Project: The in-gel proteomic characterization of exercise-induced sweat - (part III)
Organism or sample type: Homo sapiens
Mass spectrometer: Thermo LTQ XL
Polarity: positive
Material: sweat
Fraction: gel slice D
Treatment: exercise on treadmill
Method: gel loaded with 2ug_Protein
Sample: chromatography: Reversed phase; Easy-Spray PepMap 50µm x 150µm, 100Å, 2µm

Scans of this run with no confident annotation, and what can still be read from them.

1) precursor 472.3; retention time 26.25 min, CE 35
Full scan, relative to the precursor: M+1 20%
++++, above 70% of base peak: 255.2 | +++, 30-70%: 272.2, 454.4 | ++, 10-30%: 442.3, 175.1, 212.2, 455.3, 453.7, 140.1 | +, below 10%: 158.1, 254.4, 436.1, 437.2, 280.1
Best ion formula, uncertain: C22H43NNaO8+. The call may need more than this one scan.

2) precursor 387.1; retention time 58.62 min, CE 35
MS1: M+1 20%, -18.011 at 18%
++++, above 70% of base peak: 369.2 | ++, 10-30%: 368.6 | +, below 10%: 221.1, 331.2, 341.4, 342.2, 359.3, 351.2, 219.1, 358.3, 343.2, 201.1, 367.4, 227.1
Best ion formula, uncertain: C20H19O8+. The call may need more than this one scan.

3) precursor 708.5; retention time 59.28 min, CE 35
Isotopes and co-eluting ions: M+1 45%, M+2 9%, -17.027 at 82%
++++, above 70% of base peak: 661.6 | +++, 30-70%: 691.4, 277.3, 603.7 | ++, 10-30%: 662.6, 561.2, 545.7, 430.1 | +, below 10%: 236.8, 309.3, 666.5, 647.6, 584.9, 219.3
Best ion formula, uncertain: C36H70NO12+. The call may need more than this one scan.

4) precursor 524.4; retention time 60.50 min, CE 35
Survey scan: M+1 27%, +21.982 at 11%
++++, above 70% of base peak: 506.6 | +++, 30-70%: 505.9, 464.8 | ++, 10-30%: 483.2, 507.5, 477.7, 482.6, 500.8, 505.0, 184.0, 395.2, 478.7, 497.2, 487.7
Best ion formula, uncertain: C26H55NO7P+. The call may need more than this one scan.
